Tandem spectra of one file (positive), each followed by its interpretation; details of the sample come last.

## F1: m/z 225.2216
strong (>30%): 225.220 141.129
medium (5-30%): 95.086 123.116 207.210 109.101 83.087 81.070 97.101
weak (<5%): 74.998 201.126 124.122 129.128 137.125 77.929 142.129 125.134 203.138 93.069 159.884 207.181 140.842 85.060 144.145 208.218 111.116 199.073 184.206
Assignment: Ion formula probably C15H29O+. This scan alone may not settle the call. Estimated probability 0.80. RT 6.0 min.
Peak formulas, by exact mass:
  225.220 C15H29O+ (precursor)
  207.210 C15H27+ (H2O lost)
  123.116 C9H15+
  111.116 C8H15+
  109.101 C8H13+
  97.101 C7H13+
  95.086 C7H11+
  93.069 C7H9+
  81.070 C6H9+
Structure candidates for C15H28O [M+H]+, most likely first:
  0.10 Pentadec-8-en-2-one, CCCCCCC=CCCCCCC(C)=O
  0.07 3,7,11-trimethyldodeca-6,10-dien-3-ol, CCC(C)(O)CCC=C(C)CCC=C(C)C
  0.07 13-Methyltetradec-8-en-2-one, CC(=O)CCCCCC=CCCCC(C)C
  0.76 something else

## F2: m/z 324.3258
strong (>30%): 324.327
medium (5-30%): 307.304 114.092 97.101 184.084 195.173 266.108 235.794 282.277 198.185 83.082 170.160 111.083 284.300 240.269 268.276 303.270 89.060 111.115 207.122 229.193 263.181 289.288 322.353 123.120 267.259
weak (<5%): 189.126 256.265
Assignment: Ion formula probably C21H42NO+. This scan alone may not settle the call. RT 8.2 min.

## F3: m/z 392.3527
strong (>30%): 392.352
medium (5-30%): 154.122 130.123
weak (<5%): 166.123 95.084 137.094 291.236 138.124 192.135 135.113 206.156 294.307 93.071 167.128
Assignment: Ion formula probably C25H46NO2+. Estimated probability 0.90. RT 8.3 min.
Peak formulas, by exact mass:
  392.352 C25H46NO2+ (precursor)
  166.123 C10H16NO+
  154.122 C9H16NO+
  130.123 C7H16NO+
  93.071 C7H9+

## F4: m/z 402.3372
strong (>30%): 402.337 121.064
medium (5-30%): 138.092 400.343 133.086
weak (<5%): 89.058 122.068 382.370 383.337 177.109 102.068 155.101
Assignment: Ion C26H44NO2+, likely [M+H]+ of C26H43NO2; structure open. This scan alone may not settle the call. Estimated probability 0.84. RT 7.5 min.
Peak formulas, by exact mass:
  402.337 C26H44NO2+ (precursor)
  138.092 C8H12NO+
  121.064 C8H9O+

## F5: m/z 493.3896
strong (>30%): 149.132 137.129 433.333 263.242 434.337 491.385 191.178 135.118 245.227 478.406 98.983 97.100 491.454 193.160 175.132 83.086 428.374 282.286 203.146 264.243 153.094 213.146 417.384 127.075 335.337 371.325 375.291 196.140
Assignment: Ion formula probably C30H53O5+. RT 8.3 min.

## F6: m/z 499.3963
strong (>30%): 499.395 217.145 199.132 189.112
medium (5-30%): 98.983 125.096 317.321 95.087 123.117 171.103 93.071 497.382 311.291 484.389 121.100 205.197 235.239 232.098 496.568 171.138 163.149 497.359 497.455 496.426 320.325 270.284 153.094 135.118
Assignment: Small ions: 125.096 C8H13O+, 123.117 C9H15+, 121.100 C9H13+. RT 8.3 min.

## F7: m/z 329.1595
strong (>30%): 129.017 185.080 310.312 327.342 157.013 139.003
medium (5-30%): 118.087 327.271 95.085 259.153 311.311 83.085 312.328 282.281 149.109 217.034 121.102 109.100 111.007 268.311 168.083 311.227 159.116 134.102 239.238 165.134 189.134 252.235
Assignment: Ion formula probably C16H25O7+. Estimated probability 0.80. RT 6.8 min.
Peak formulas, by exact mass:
  259.153 C13H23O5+ (C3H2O2 lost)
  217.034 C8H9O7+
  185.080 C9H13O4+
  159.116 C12H15+
  157.013 C6H5O5+
  129.017 C5H5O4+
  121.102 C9H13+
  111.007 C5H3O3+
  95.085 C7H11+
  83.085 C6H11+

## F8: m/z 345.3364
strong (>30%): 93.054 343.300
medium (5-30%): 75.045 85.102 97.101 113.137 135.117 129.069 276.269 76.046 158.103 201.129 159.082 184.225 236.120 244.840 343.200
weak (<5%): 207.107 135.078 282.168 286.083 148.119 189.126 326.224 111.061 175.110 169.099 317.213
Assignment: Tentatively the lipid MG O-18:0 (C21H44O3, [M+H]+). Estimated probability 0.56. RT 8.2 min.
Peak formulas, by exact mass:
  135.117 C10H15+
  97.101 C7H13+
  93.054 C3H9O3+
  85.102 C6H13+
  75.045 C3H7O2+

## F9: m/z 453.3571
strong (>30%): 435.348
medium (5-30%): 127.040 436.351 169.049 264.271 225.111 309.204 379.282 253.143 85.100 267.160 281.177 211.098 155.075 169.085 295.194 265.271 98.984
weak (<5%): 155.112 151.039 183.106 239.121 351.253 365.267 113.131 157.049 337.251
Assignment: Ion formula probably C27H49O5+. Estimated probability 0.86. RT 8.0 min.
Peak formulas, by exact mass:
  435.348 C27H47O4+ (H2O lost)
  379.282 C23H39O4+ (C4H10O lost)
  365.267 C22H37O4+ (C5H12O lost)
  351.253 C21H35O4+
  337.251 C24H33O+
  253.143 C14H21O4+
  225.111 C12H17O4+
  169.085 C9H13O3+
  169.049 C8H9O4+
  157.049 C7H9O4+
  151.039 C8H7O3+
Structure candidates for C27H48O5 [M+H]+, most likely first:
  0.14 CC(C)CCCC(C)C1CCC2C3CC(OO)C4(OO)CC(O)CCC4(C)C3CCC12C
  0.86 something else

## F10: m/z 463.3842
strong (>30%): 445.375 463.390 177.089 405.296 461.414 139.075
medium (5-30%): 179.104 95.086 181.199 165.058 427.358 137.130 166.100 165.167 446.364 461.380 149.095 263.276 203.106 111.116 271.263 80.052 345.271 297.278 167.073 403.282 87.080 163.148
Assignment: Small ions: 163.148 C12H19+, 87.080 C5H11O+. RT 7.8 min.

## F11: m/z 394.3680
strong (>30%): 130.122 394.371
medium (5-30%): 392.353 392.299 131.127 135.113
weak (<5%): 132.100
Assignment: Ion C25H48NO2+, likely [M+H]+ of C25H47NO2; structure open. Estimated probability 0.79. RT 8.3 min.
Peak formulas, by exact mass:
  394.371 C25H48NO2+ (precursor)
  130.122 C7H16NO+

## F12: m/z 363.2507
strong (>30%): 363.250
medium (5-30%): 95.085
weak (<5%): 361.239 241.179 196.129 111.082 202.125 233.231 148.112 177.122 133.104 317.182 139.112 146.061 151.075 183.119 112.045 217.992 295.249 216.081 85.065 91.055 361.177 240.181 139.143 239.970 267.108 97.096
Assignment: Small ions: 139.112 C9H15O+, 95.085 C7H11+, 85.065 C5H9O+. RT 6.5 min.

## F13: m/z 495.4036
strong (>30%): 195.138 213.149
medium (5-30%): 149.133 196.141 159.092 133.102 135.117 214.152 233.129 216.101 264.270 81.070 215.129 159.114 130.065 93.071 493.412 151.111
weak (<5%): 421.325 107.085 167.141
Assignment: Small ions: 159.092 C10H11N2+, 151.111 C10H15O+, 130.065 C9H8N+, 81.070 C6H9+. RT 7.8 min.

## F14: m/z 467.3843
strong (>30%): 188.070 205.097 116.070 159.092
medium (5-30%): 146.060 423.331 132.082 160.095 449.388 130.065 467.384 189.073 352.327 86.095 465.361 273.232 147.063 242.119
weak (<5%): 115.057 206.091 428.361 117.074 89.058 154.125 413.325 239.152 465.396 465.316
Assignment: Small ions: 130.065 C9H8N+, 116.070 C5H10NO2+. RT 7.5 min.

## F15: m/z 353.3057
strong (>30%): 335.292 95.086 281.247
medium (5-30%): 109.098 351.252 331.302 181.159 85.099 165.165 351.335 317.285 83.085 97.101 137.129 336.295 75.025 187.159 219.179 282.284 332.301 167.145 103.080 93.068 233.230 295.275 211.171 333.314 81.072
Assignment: The ion is C22H41O3+. RT 7.5 min.

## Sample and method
Organism or sample type: Homo sapiens
Acquired on: maXis impact HD
Material: stool (fecal swab)
Method: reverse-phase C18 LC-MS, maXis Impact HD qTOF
Extract: 90% ethanol-water
Dataset: American Gut Phase 1 - Metabolomics
